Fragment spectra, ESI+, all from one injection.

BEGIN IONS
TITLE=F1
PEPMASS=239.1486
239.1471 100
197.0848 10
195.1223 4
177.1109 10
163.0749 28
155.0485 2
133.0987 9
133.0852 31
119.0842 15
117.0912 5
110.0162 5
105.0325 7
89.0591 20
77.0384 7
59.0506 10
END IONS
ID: [M+H]+ of C10H22O6, probably pentaethylene glycol, OCCOCCOCCOCCOCCO. It comes off at 2.2 min.
Candidates for C10H22O6 [M+H]+, with the chance of each: pentaethylene glycol, OCCOCCOCCOCCOCCO 0.74 | none of these 0.26

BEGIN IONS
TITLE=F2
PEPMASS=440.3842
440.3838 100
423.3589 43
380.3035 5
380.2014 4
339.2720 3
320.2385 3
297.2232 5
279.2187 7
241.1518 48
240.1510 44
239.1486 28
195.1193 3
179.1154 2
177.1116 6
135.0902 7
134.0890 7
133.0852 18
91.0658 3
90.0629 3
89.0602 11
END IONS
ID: Losses from the precursor: NH3 to 423.3589. By mass alone: 89.0602 C4H9O2+. It comes off at 2.2 min.

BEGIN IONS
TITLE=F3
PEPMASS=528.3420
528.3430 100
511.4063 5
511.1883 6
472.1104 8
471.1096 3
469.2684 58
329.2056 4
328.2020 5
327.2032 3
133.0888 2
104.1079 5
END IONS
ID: Losses from the precursor: C3H9N to 469.2684. Ion C26H52NNaO6P+, likely [M+Na]+ of C26H52NO6P; structure open. It comes off at 2.2 min.

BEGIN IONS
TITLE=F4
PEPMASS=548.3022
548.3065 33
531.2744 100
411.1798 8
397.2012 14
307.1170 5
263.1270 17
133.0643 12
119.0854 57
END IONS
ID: Losses from the precursor: NH3 to 531.2744. Ion C33H42NO6+, likely [M+NH4]+ of C33H38O6; structure open. A better scan would help confirm this. It comes off at 2.2 min.

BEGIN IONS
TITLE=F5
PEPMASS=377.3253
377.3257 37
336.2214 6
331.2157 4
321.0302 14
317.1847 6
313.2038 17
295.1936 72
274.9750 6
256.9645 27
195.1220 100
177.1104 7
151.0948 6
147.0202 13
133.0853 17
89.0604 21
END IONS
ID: Ion C21H45O5+, likely [M+H]+ of C21H44O5; structure open. It comes off at 2.2 min.

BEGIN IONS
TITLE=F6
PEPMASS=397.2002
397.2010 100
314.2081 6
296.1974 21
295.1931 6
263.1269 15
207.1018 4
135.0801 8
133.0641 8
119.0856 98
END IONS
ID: Ion formula C24H29O5+; adduct and structure open. It comes off at 2.2 min.
Candidates for C24H30O6 [M+H-H2O]+, with the chance of each: Dimethyldibenzylidene sorbitol, Cc1ccc(C2OC3COC(c4ccc(C)c(C)c4)OC3C(C(O)CO)O2)cc1C 0.21 | Cc1ccc(C)c(C2OC3COC(c4cc(C)ccc4C)OC3C(C(O)CO)O2)c1 0.04 | none of these 0.75

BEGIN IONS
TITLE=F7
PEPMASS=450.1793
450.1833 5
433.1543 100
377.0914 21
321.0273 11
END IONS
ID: Losses from the precursor: NH3 to 433.1543. Ranked ion formulas (unconfirmed): C19H32NO9S+ 0.15; C23H29N3NaO3S+ 0.10. It comes off at 2.2 min.

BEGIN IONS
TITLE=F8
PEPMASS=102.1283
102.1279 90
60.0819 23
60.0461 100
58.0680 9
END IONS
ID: Losses from the precursor: C3H6 to 60.0819. Ion C6H16N+, likely [M+H]+ of C6H15N; structure open. It comes off at 2.2 min.

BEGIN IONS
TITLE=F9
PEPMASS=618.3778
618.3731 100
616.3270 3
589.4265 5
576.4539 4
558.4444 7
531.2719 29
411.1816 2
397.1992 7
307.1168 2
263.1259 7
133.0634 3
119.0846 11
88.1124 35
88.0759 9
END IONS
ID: By mass alone: 88.1124 C5H14N+, 88.0759 C4H10NO+. Ranked ion formulas (unconfirmed): C38H52NO6+ 0.10. It comes off at 2.3 min.

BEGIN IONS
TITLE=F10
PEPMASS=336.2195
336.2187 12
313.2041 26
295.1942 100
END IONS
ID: Ranked ion formulas (unconfirmed): C16H34NO4S+ 0.35. It comes off at 2.3 min.

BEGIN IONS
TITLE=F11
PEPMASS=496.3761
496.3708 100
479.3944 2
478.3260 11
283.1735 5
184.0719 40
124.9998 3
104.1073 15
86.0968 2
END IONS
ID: By mass alone: 104.1073 C5H14NO+. Ranked ion formulas (unconfirmed): C25H55NO6P+ 0.33. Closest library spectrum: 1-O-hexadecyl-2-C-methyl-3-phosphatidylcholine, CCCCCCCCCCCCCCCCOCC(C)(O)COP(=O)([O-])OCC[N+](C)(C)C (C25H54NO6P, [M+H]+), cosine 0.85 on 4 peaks; too weak to name it. It comes off at 2.3 min.

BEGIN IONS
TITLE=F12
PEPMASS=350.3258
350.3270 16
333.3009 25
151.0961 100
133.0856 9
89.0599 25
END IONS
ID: Losses from the precursor: NH3 to 333.3009. [M+NH4]+ of C19H40O4; a weak lead is 2-[2-(2-tridecoxyethoxy)ethoxy]ethanol, CCCCCCCCCCCCCOCCOCCOCCO or something close to it. Class: Organooxygen compounds. It comes off at 2.3 min.
Candidates for C19H40O4 [M+NH4]+, with the chance of each: 2-[2-(2-tridecoxyethoxy)ethoxy]ethanol, CCCCCCCCCCCCCOCCOCCOCCO 0.51 | none of these 0.49

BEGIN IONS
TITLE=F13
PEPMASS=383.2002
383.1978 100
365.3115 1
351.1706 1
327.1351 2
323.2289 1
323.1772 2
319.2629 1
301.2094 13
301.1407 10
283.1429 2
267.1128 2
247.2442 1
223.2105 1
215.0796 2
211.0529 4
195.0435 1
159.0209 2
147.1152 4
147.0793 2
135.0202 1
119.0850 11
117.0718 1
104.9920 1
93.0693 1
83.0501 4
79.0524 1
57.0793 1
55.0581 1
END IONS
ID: Losses from the precursor: C2H4O2 to 323.1772. By mass alone: 83.0501 C5H7O+. It comes off at 2.3 min.

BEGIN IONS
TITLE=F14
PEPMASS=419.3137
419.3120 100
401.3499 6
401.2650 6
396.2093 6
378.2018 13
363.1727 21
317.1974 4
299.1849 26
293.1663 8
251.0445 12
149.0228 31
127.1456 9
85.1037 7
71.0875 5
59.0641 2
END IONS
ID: Ion C26H43O4+, likely [M+H]+ of C26H42O4; structure open. It comes off at 2.3 min.

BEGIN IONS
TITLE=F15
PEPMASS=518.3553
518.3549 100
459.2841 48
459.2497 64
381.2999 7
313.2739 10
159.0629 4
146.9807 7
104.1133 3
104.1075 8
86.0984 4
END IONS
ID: Losses from the precursor: C3H9N to 459.2841. Ion formula probably C25H54NNaO6P+. Class: Glycerophospholipids. It comes off at 2.3 min.

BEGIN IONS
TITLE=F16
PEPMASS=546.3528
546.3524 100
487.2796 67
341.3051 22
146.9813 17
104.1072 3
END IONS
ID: Losses from the precursor: C3H9N to 487.2796. Probably LPC 18:0, C26H54NO7P, as [M+Na]+. It comes off at 2.3 min.

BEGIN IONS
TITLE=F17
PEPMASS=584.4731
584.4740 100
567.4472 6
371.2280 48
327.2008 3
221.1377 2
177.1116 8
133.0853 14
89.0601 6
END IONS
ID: Losses from the precursor: NH3 to 567.4472. Ion C30H66NO9+, likely [M+NH4]+ of C30H62O9; structure open. It comes off at 2.3 min.
Candidates for C30H62O9 [M+NH4]+, with the chance of each: CCCCCCCCCCCCCCOCCOCCOCCOCCOCCOCCOCCOCCO 0.43 | CCCCCCCCCCCCC(C)OCCOCCOCCOCCOCCOCCOCCOCCO (in silico) 0.05 | none of these 0.52

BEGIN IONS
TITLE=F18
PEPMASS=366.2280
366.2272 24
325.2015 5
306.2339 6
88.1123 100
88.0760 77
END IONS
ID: By mass alone: 88.1123 C5H14N+, 88.0760 C4H10NO+. Ranked ion formulas (unconfirmed): C20H32NO5+ 0.38. It comes off at 2.4 min.

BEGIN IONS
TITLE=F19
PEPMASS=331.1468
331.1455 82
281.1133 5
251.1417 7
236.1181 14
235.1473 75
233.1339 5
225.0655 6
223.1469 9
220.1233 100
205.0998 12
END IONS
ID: Ranked ion formulas (unconfirmed): C18H23N2O2S+ 0.68. The first would be C18H22N2O2S as [M+H]+. It comes off at 2.4 min.

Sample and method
Species: Ovis aries
Study design: Pregnant sheep were exposed to three doses of bisphenol A (BPA) during gestation, and plasma lipid profiles were compared with untreated controls. The aim is to test whether gestational BPA exposure alters circulating free fatty acids and causes dyslipidemia.
Sample: treatment: untreated control; material: plasma; dose: none
Data set: Metabolomics Workbench ST000686 - GNPS - Lipodomics and Gestational bisphenol A (BPA) exposure
Tags: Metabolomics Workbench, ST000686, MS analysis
